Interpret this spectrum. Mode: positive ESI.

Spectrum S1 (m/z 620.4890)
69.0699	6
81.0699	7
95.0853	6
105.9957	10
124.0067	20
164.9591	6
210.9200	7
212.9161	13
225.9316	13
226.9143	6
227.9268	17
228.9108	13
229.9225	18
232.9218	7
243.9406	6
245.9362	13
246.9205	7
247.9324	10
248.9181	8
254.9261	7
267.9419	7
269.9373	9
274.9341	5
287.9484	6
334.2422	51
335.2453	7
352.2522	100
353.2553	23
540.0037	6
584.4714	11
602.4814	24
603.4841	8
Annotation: Tentative composition C34H70NO6S+. Confidence 0.66. RT = 929 s.
Ranked candidates for C34H69NO6S [M+H]+: Sulfobacin A, CC(C)CCCCCCCCCCCC(O)CC(=O)NC(CS(=O)(=O)O)C(O)CCCCCCCCCCCC(C)C: 0.47 | none of these: 0.53
Peak assignments: 69.0699 = C5H9+ | 81.0699 = C6H9+ | 95.0853 = C7H11+ | 105.9957 = C2H4NO2S+ | 124.0067 = C2H6NO3S+ | 334.2422 = C17H36NO3S+ | 352.2522 = C17H38NO4S+ | 584.4714 = C34H66NO4S+ (loss of 2 H2O) | 602.4814 = C34H68NO5S+ (loss of H2O)

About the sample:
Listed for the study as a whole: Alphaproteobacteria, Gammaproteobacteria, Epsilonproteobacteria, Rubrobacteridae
Mass spectrometer: maXis
Preparation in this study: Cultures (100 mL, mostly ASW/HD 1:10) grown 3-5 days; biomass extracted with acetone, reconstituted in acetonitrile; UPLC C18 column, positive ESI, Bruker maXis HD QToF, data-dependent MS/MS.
Material: bacterial cells
Method: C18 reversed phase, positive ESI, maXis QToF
Extract: acetone extract of biomass
Project: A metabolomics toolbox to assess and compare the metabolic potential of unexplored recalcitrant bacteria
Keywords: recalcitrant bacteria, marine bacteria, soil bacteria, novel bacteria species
